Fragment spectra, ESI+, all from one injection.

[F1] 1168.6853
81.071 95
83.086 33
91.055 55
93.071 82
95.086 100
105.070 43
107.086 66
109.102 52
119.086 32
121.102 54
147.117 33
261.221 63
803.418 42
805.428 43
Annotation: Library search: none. No confident formula. Fragments with one fitting formula: 121.102 C9H13+, 119.086 C9H11+, 109.102 C8H13+, 107.086 C8H11+, 105.070 C8H9+, 95.086 C7H11+, 93.071 C7H9+, 91.055 C7H7+, 83.086 C6H11+, 81.071 C6H9+. Commonly read as 91.055 (benzyl or tropylium), though other structures fit. Eluted at 14.1 min.

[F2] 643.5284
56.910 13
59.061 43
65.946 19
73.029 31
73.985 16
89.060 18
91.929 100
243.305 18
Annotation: Ion formula probably C39H72NaO5+. Eluted at 14.2 min.

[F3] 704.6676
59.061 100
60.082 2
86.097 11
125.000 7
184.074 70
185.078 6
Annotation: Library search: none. No confident formula. Fragments with one fitting formula: 86.097 C5H12N+, 59.061 C2H7N2+. Eluted at 14.2 min.

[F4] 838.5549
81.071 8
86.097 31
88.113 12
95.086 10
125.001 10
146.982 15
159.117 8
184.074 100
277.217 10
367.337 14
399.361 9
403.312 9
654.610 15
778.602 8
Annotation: Tentatively the lipid PC 38:6;O2 (C46H80NO10P, [M+H]+). (p = 0.58). Eluted at 14.2 min.
Peak assignments: 81.071 C6H9+; 86.097 C5H12N+; 88.113 C5H14N+; 95.086 C7H11+; 125.001 C2H6O4P+; 159.117 C12H15+; 184.074 C5H15NO4P+; 277.217 C18H29O2+; 367.337 C27H43+; 399.361 C28H47O+

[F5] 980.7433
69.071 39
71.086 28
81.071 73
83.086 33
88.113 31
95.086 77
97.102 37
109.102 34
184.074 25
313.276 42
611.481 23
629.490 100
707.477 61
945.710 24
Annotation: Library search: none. No confident formula. Losses from the precursor: H2O + NH3 to 945.710. Fragments with one fitting formula: 109.102 C8H13+, 97.102 C7H13+, 95.086 C7H11+, 88.113 C5H14N+, 83.086 C6H11+, 81.071 C6H9+, 71.086 C5H11+, 69.071 C5H9+. Eluted at 14.2 min.

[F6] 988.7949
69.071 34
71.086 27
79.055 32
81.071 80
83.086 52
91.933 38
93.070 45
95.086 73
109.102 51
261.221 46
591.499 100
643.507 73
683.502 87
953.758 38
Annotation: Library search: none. No confident formula. Losses from the precursor: H2O + NH3 to 953.758. Fragments with one fitting formula: 109.102 C8H13+, 95.086 C7H11+, 93.070 C7H9+, 83.086 C6H11+, 81.071 C6H9+, 79.055 C6H7+, 71.086 C5H11+, 69.071 C5H9+. Eluted at 14.2 min.

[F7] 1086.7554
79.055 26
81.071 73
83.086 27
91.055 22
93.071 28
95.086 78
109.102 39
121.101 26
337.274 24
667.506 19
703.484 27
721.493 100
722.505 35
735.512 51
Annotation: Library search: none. No confident formula. Fragments with one fitting formula: 109.102 C8H13+, 95.086 C7H11+, 93.071 C7H9+, 91.055 C7H7+, 83.086 C6H11+, 81.071 C6H9+, 79.055 C6H7+. Commonly read as 91.055 (benzyl or tropylium), though other structures fit. Eluted at 14.2 min.

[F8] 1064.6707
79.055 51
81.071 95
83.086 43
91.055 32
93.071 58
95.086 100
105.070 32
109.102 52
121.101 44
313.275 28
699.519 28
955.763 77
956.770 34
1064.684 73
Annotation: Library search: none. No confident formula. Fragments with one fitting formula: 109.102 C8H13+, 105.070 C8H9+, 95.086 C7H11+, 93.071 C7H9+, 91.055 C7H7+, 83.086 C6H11+, 81.071 C6H9+, 79.055 C6H7+. Commonly read as 91.055 (benzyl or tropylium), though other structures fit. Eluted at 14.2 min.

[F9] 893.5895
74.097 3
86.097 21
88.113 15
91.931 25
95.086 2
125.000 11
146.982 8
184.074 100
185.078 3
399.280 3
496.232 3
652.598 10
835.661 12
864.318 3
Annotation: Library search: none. No confident formula. Fragments with one fitting formula: 88.113 C5H14N+, 86.097 C5H12N+. Eluted at 14.2 min.

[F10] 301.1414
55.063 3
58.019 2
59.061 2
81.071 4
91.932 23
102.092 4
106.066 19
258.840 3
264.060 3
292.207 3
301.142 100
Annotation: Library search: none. No confident formula. Fragments with one fitting formula: 106.066 C7H8N+, 81.071 C6H9+, 59.061 C2H7N2+. Eluted at 14.2 min.

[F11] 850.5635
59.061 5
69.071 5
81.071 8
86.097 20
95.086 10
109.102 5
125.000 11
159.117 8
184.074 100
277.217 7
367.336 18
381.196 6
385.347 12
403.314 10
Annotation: Ion formula probably C45H82NNaO10P+. This ion alone may not settle the call. (p = 0.73). Eluted at 14.2 min.
Peak assignments: 69.071 C5H9+; 81.071 C6H9+; 86.097 C5H12N+; 95.086 C7H11+; 109.102 C8H13+; 159.117 C12H15+

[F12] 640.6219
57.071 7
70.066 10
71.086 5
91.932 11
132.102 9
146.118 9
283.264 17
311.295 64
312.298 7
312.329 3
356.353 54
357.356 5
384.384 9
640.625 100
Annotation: Ion formula probably C40H82NO4+. (p = 0.79). Eluted at 14.3 min.
Peak assignments: 57.071 C4H9+; 70.066 C4H8N+; 71.086 C5H11+; 132.102 C6H14NO2+; 146.118 C7H16NO2+; 283.264 C18H35O2+; 311.295 C20H39O2+; 312.329 C20H42NO+; 356.353 C22H46NO2+; 384.384 C24H50NO2+; 640.625 precursor

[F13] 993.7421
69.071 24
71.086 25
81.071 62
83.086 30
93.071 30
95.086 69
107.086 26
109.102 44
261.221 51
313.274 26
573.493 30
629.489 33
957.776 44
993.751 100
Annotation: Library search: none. No confident formula. Losses from the precursor: HCl to 957.776. Fragments with one fitting formula: 109.102 C8H13+, 107.086 C8H11+, 95.086 C7H11+, 93.071 C7H9+, 83.086 C6H11+, 81.071 C6H9+, 71.086 C5H11+, 69.071 C5H9+. Eluted at 14.3 min.

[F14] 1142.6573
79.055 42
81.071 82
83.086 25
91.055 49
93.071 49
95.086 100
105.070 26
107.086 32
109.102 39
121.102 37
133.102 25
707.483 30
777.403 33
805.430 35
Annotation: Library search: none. No confident formula. Fragments with one fitting formula: 133.102 C10H13+, 121.102 C9H13+, 109.102 C8H13+, 107.086 C8H11+, 105.070 C8H9+, 95.086 C7H11+, 93.071 C7H9+, 91.055 C7H7+, 83.086 C6H11+, 81.071 C6H9+, 79.055 C6H7+. Commonly read as 91.055 (benzyl or tropylium), though other structures fit. Eluted at 14.3 min.

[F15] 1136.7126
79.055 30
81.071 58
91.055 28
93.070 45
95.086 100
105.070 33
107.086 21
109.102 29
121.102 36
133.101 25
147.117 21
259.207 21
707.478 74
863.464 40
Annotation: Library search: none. No confident formula. Fragments with one fitting formula: 109.102 C8H13+, 105.070 C8H9+, 95.086 C7H11+, 93.070 C7H9+, 91.055 C7H7+, 81.071 C6H9+, 79.055 C6H7+. Commonly read as 91.055 (benzyl or tropylium), though other structures fit. Eluted at 14.3 min.

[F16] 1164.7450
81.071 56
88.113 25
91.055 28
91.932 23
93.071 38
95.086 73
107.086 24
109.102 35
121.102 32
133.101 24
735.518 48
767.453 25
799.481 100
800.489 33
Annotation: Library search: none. No confident formula. Fragments with one fitting formula: 121.102 C9H13+, 109.102 C8H13+, 107.086 C8H11+, 95.086 C7H11+, 93.071 C7H9+, 91.055 C7H7+, 88.113 C5H14N+, 81.071 C6H9+. Commonly read as 91.055 (benzyl or tropylium), though other structures fit. Eluted at 14.3 min.

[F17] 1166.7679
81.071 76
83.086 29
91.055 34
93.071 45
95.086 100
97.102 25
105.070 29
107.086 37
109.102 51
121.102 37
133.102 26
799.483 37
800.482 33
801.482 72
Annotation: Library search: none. No confident formula. Fragments with one fitting formula: 109.102 C8H13+, 107.086 C8H11+, 105.070 C8H9+, 97.102 C7H13+, 95.086 C7H11+, 93.071 C7H9+, 91.055 C7H7+, 83.086 C6H11+, 81.071 C6H9+. Commonly read as 91.055 (benzyl or tropylium), though other structures fit. Eluted at 14.3 min.

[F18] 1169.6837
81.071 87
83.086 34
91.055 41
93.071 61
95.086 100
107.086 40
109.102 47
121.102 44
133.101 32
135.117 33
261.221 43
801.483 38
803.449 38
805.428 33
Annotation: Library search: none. No confident formula. Fragments with one fitting formula: 121.102 C9H13+, 109.102 C8H13+, 107.086 C8H11+, 95.086 C7H11+, 93.071 C7H9+, 91.055 C7H7+, 83.086 C6H11+, 81.071 C6H9+. Commonly read as 91.055 (benzyl or tropylium), though other structures fit. Eluted at 14.3 min.

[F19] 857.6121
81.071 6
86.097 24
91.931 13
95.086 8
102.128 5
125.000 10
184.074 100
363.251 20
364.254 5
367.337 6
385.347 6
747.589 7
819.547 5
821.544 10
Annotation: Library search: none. No confident formula. Fragments with one fitting formula: 95.086 C7H11+, 86.097 C5H12N+, 81.071 C6H9+. Eluted at 14.3 min.

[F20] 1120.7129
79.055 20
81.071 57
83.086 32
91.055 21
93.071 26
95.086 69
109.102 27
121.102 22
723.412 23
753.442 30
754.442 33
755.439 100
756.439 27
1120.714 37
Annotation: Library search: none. No confident formula. Fragments with one fitting formula: 121.102 C9H13+, 109.102 C8H13+, 95.086 C7H11+, 93.071 C7H9+, 91.055 C7H7+, 83.086 C6H11+, 81.071 C6H9+, 79.055 C6H7+. Commonly read as 91.055 (benzyl or tropylium), though other structures fit. Eluted at 14.3 min.

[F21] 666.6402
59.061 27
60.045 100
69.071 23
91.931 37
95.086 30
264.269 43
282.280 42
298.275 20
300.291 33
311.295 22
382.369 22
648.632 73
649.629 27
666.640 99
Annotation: Likely formula C42H83NO4 ([M+H]+, ion C42H84NO4+). (p = 0.92). Eluted at 14.3 min.
Peak assignments: 60.045 C2H6NO+; 69.071 C5H9+; 95.086 C7H11+; 264.269 C18H34N+; 282.280 C18H36NO+; 298.275 C18H36NO2+; 300.291 C18H38NO2+; 311.295 C20H39O2+; 382.369 C24H48NO2+; 648.632 C42H82NO3+ (H2O lost); 666.640 precursor

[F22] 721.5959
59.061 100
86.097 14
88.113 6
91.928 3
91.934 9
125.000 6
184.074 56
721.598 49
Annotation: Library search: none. No confident formula. Fragments with one fitting formula: 88.113 C5H14N+, 86.097 C5H12N+, 59.061 C2H7N2+. Eluted at 14.3 min.

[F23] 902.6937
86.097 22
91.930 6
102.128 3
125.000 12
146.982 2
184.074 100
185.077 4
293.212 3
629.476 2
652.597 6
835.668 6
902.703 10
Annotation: Likely formula C54H96NO7P ([M+H]+, ion C54H97NO7P+). (p = 0.86). Eluted at 14.3 min.
Peak assignments: 86.097 C5H12N+; 125.000 C2H6O4P+; 184.074 C5H15NO4P+; 835.668 C50H92O7P+ (C4H5N lost); 902.703 precursor

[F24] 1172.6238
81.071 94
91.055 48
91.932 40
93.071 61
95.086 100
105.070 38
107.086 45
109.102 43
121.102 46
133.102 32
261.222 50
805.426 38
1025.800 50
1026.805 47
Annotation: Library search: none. No confident formula. Fragments with one fitting formula: 121.102 C9H13+, 109.102 C8H13+, 107.086 C8H11+, 105.070 C8H9+, 95.086 C7H11+, 93.071 C7H9+, 91.055 C7H7+, 81.071 C6H9+. Commonly read as 91.055 (benzyl or tropylium), though other structures fit. Eluted at 14.3 min.

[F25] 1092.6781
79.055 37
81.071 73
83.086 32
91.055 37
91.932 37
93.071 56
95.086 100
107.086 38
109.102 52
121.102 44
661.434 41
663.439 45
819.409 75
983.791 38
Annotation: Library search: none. No confident formula. Fragments with one fitting formula: 109.102 C8H13+, 107.086 C8H11+, 95.086 C7H11+, 93.071 C7H9+, 91.055 C7H7+, 83.086 C6H11+, 81.071 C6H9+, 79.055 C6H7+. Commonly read as 91.055 (benzyl or tropylium), though other structures fit. Eluted at 14.4 min.

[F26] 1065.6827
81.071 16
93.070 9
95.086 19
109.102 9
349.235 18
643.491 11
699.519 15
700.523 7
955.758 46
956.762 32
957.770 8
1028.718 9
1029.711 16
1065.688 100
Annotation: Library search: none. No confident formula. Losses from the precursor: HCl to 1029.711. Fragments with one fitting formula: 109.102 C8H13+, 95.086 C7H11+, 93.070 C7H9+, 81.071 C6H9+. Eluted at 14.4 min.

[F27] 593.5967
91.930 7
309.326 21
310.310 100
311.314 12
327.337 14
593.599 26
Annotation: [M+H]+ of C38H76N2O2; probably CCCCCCCCCCCCCCCCCC(=O)NCCNC(=O)CCCCCCCCCCCCCCCCC or a near isomer. (p = 0.75). Eluted at 14.4 min.
Structure candidates for C38H76N2O2 [M+H]+, most likely first: CCCCCCCCCCCCCCCCCC(=O)NCCNC(=O)CCCCCCCCCCCCCCCCC: 75%; none of these: 25%
Peak assignments: 309.326 C20H41N2+; 310.310 C20H40NO+; 327.337 C20H43N2O+; 593.599 precursor

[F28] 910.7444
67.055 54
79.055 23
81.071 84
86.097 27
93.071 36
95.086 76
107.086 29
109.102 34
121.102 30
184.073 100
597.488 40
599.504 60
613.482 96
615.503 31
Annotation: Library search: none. No confident formula. Fragments with one fitting formula: 121.102 C9H13+, 109.102 C8H13+, 107.086 C8H11+, 95.086 C7H11+, 93.071 C7H9+, 86.097 C5H12N+, 81.071 C6H9+, 79.055 C6H7+, 67.055 C5H7+. Eluted at 14.4 min.

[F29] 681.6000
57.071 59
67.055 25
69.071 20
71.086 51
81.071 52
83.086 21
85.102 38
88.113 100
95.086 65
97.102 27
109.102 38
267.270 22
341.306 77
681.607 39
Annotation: Ion formula probably C42H81O6+. This scan alone may not settle the call. (p = 0.71). Eluted at 14.4 min.
Peak assignments: 57.071 C4H9+; 67.055 C5H7+; 69.071 C5H9+; 71.086 C5H11+; 81.071 C6H9+; 83.086 C6H11+; 85.102 C6H13+; 95.086 C7H11+; 97.102 C7H13+; 109.102 C8H13+; 267.270 C18H35O+; 341.306 C21H41O3+; 681.607 precursor

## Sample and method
Sample origin: Homo sapiens
Acquired on: Q-Exactive
Preparation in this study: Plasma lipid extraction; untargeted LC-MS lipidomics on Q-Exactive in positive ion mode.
Material: plasma
Method: positive mode LC-MS, Q-Exactive
Clinical group: early-stage lung cancer
Title: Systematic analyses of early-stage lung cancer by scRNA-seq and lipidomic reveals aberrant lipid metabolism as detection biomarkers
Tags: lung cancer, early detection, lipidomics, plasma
